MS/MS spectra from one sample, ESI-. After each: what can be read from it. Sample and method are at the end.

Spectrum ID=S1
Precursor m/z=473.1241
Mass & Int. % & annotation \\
202.0788 & 3 &  \\
283.0975 & 5 & C17H15O4- \\
307.0612 & 3 & C18H11O5- \\
349.0721 & 2 & C20H13O6- \\
404.1742 & 3 &  \\
445.1295 & 1 & C26H21O7- (loss of CO) \\
458.1012 & 1 & C26H18O8-• \\
473.1244 & 100 & C27H21O8- (precursor) \\
END
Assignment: Tentative composition C27H21O8-. A better scan would help confirm this.

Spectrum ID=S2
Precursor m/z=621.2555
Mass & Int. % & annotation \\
113.0244 & 6 & C5H5O3- \\
123.0453 & 8 & C7H7O2- \\
202.0788 & 10 &  \\
355.1915 & 11 & C22H27O4- \\
397.2021 & 100 & C24H29O5- \\
398.2050 & 5 &  \\
END
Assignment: Tentative composition C31H41O13-.

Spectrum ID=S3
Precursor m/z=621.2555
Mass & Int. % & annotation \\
202.0788 & 4 &  \\
353.2149 & 2 &  \\
355.1914 & 7 & C22H27O4- \\
397.2024 & 100 & C24H29O5- \\
398.2054 & 5 &  \\
441.1921 & 24 & C25H29O7- \\
442.1958 & 1 &  \\
621.2540 & 2 & C31H41O13- (precursor) \\
END
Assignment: Tentative composition C31H41O13-.

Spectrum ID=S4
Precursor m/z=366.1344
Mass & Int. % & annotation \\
175.0275 & 7 & C9H5NO3-• \\
202.0788 & 4 &  \\
282.0413 & 1 & C15H8NO5- (loss of C6H12) \\
334.1089 & 5 & C20H16NO4- (loss of CH4O) \\
351.1111 & 24 & C20H17NO5-• \\
366.1348 & 100 & C21H20NO5- (precursor) \\
END
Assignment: Ion C21H20NO5-, likely [M-H]- of C21H21NO5; structure open.

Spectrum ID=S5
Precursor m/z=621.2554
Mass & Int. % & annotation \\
202.0788 & 5 &  \\
355.1914 & 8 & C22H27O4- \\
397.2021 & 100 & C24H29O5- \\
398.2048 & 5 &  \\
441.1918 & 24 & C25H29O7- \\
END
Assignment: Tentative composition C31H41O13-.

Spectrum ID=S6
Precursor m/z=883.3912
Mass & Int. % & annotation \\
202.0788 & 2 &  \\
353.2131 & 2 &  \\
355.1908 & 9 & C22H27O4- \\
397.2017 & 100 & C24H29O5- \\
398.2047 & 7 &  \\
441.1913 & 30 & C25H29O7- \\
442.1951 & 2 &  \\
883.3884 & 3 & C50H59O14- (precursor) \\
END
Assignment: Tentative composition C50H59O14-.

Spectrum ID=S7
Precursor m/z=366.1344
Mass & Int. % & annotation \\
175.0275 & 7 & C9H5NO3-• \\
202.0788 & 5 &  \\
334.1087 & 5 & C20H16NO4- (loss of CH4O) \\
351.1109 & 23 & C20H17NO5-• \\
366.1346 & 100 & C21H20NO5- (precursor) \\
END
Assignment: Ion C21H20NO5-, likely [M-H]- of C21H21NO5; structure open.

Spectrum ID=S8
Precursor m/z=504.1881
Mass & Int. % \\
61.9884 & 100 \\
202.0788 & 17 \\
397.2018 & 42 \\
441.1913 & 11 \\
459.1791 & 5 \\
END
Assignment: Ranked ion formulas (unconfirmed): C25H30NO10-, score 0.84.

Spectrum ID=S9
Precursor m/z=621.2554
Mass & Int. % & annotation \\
202.0788 & 4 &  \\
353.2134 & 2 &  \\
355.1910 & 9 & C22H27O4- \\
397.2018 & 100 & C24H29O5- \\
398.2054 & 5 &  \\
441.1916 & 22 & C25H29O7- \\
END
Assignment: Tentative composition C31H41O13-.

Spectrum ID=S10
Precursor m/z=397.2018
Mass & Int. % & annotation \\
202.0788 & 7 &  \\
355.1914 & 9 & C22H27O4- (loss of C2H2O) \\
397.2025 & 100 & C24H29O5- (precursor) \\
END
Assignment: Ion C24H29O5-, likely [M-H]- of C24H30O5; structure open.

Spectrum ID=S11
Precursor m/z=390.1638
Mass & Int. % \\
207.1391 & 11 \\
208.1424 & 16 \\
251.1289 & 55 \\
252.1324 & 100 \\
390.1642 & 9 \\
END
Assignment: The ion is C21H25O7-. The selected precursor is its M+1 isotope peak.

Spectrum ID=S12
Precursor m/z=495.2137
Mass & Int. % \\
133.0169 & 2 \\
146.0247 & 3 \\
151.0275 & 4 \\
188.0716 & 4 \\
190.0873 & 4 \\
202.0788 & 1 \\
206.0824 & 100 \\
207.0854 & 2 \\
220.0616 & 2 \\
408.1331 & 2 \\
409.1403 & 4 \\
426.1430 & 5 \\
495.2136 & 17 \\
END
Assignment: Ranked ion formulas (unconfirmed): C27H31N2O7-, score 0.86. If right, neutral C27H32N2O7, [M-H]-. Under C27H31N2O7-: main product ions: 206.0824 C11H12NO3-, 190.0873 C11H12NO2-.

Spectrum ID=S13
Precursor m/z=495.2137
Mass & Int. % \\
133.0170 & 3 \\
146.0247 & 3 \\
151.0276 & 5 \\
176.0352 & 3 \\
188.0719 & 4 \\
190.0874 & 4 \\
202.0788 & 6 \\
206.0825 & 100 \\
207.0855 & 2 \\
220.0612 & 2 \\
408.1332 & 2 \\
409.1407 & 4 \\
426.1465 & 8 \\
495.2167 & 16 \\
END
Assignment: Ranked ion formulas (unconfirmed): C27H31N2O7-, score 0.86. If right, neutral C27H32N2O7, [M-H]-. Under C27H31N2O7-: assigned ions: 409.1407 C22H21N2O6-, 206.0825 C11H12NO3-, 190.0874 C11H12NO2-, 188.0719 C11H10NO2-.

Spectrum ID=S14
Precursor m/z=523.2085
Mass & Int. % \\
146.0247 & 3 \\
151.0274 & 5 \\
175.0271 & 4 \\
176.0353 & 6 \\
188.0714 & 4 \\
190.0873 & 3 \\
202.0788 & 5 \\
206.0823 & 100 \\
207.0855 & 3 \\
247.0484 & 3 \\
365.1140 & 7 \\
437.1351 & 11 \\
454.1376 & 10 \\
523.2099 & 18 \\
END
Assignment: Ranked ion formulas (unconfirmed): C28H31N2O8-, score 0.84. If right, neutral C28H32N2O8, [M-H]-. Under C28H31N2O8-: main product ions: 437.1351 C23H21N2O7-, 365.1140 C20H17N2O5-, 206.0823 C11H12NO3-, 188.0714 C11H10NO2-, 176.0353 C9H6NO3-.

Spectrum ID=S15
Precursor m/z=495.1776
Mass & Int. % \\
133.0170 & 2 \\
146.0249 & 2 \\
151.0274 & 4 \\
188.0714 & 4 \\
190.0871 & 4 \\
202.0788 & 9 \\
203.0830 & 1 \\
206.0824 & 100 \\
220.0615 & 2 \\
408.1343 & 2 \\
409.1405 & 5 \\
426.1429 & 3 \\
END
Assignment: Ranked ion formulas (unconfirmed): C26H27N2O8-, score 0.82. If right, neutral C26H28N2O8, [M-H]-. Under C26H27N2O8-: fragments: 409.1405 C22H21N2O6-, 206.0824 C11H12NO3-, 190.0871 C11H12NO2-.

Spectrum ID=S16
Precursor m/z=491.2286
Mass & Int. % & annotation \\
202.0788 & 3 &  \\
413.1973 & 7 & C24H29O6- (loss of C2H6O3) \\
447.2387 & 3 & C25H35O7- (loss of CO2) \\
491.2289 & 100 & C26H35O9- (precursor) \\
END
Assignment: Tentative composition C26H35O9-.

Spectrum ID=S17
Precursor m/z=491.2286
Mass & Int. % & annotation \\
59.0139 & 2 & C2H3O2- \\
202.0788 & 3 &  \\
413.1971 & 7 & C24H29O6- (loss of C2H6O3) \\
447.2393 & 3 & C25H35O7- (loss of CO2) \\
491.2289 & 100 & C26H35O9- (precursor) \\
END
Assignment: Tentative composition C26H35O9-.

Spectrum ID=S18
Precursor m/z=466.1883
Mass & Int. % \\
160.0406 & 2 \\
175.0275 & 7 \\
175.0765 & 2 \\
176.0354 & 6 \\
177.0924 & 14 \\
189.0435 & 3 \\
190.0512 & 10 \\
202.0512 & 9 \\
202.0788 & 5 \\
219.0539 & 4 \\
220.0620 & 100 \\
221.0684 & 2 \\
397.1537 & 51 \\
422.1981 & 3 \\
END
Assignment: Ranked ion formulas (unconfirmed): C26H28NO7-, score 0.24.

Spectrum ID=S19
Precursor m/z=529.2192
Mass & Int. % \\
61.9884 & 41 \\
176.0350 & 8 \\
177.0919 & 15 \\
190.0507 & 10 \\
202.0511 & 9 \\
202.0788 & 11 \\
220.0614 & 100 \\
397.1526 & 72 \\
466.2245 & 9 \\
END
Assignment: Ranked ion formulas (unconfirmed): C27H33N2O9-, score 0.86. Under C27H33N2O9-: fragments: 220.0614 C11H10NO4-, 202.0511 C11H8NO3-, 190.0507 C10H8NO3-, 177.0919 C11H13O2-, 176.0350 C9H6NO3-.

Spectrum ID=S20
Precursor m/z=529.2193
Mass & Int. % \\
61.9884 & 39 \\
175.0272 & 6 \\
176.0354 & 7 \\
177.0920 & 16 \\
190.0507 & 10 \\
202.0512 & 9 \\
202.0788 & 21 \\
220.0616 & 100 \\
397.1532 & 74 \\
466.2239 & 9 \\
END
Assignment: Ranked ion formulas (unconfirmed): C27H33N2O9-, score 0.86. Under C27H33N2O9-: peaks explained: 220.0616 C11H10NO4-, 202.0512 C11H8NO3-, 190.0507 C10H8NO3-, 177.0920 C11H13O2-, 176.0354 C9H6NO3-.

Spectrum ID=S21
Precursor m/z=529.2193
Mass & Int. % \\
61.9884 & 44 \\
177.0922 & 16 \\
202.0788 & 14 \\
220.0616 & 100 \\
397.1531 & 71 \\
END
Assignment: Ranked ion formulas (unconfirmed): C27H33N2O9-, score 0.76. Under C27H33N2O9-: main product ions: 220.0616 C11H10NO4-, 177.0922 C11H13O2-.

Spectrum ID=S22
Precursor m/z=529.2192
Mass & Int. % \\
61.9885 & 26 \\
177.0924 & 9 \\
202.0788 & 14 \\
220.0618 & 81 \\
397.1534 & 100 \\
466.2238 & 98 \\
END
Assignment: Ranked ion formulas (unconfirmed): C27H33N2O9-, score 0.84. Under C27H33N2O9-: fragments: 220.0618 C11H10NO4-, 177.0924 C11H13O2-.

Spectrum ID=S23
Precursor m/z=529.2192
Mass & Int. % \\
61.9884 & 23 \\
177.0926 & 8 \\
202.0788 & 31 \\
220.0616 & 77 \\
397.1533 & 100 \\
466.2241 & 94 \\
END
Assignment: Ranked ion formulas (unconfirmed): C27H33N2O9-, score 0.81. Under C27H33N2O9-: fragments: 220.0616 C11H10NO4-, 177.0926 C11H13O2-.

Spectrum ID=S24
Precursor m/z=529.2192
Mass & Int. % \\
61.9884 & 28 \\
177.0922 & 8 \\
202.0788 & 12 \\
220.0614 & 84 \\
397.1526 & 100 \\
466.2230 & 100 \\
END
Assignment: Ranked ion formulas (unconfirmed): C27H33N2O9-, score 0.84. Under C27H33N2O9-: main product ions: 220.0614 C11H10NO4-, 177.0922 C11H13O2-.

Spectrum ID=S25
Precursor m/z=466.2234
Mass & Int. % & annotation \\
175.0761 & 1 &  \\
177.0922 & 8 & C11H13O2- \\
202.0788 & 13 &  \\
203.0831 & 2 &  \\
219.0538 & 6 &  \\
220.0616 & 82 & C11H10NO4- \\
221.0682 & 3 &  \\
352.1207 & 2 &  \\
397.1532 & 100 & C22H23NO6-• \\
398.1572 & 2 &  \\
466.2235 & 39 & C27H32NO6- (precursor) \\
END
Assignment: Ion C27H32NO6-, likely [M-H]- of C27H33NO6; structure open.

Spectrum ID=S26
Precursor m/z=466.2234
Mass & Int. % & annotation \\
177.0924 & 13 & C11H13O2- \\
220.0619 & 96 & C11H10NO4- \\
289.1198 & 13 &  \\
397.1535 & 100 & C22H23NO6-• \\
466.2223 & 45 & C27H32NO6- (precursor) \\
END
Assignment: Ion C27H32NO6-, likely [M-H]- of C27H33NO6; structure open.

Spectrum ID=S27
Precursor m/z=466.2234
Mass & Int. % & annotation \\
175.0764 & 1 &  \\
177.0924 & 10 & C11H13O2- \\
202.0788 & 10 &  \\
203.0822 & 2 &  \\
219.0539 & 5 &  \\
220.0618 & 84 & C11H10NO4- \\
221.0675 & 3 &  \\
289.1201 & 3 &  \\
352.1194 & 2 &  \\
397.1534 & 100 & C22H23NO6-• \\
398.1575 & 3 &  \\
466.2235 & 40 & C27H32NO6- (precursor) \\
END
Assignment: Ion C27H32NO6-, likely [M-H]- of C27H33NO6; structure open.

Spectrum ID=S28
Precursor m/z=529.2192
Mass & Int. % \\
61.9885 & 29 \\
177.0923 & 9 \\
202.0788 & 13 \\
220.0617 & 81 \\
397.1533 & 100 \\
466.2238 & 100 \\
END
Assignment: Ranked ion formulas (unconfirmed): C27H33N2O9-, score 0.85. Under C27H33N2O9-: main product ions: 220.0617 C11H10NO4-, 177.0923 C11H13O2-.

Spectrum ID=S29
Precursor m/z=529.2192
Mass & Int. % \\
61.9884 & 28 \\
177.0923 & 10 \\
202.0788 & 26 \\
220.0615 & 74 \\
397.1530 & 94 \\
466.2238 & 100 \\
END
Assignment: Ranked ion formulas (unconfirmed): C27H33N2O9-, score 0.80. Under C27H33N2O9-: peaks explained: 220.0615 C11H10NO4-, 177.0923 C11H13O2-.
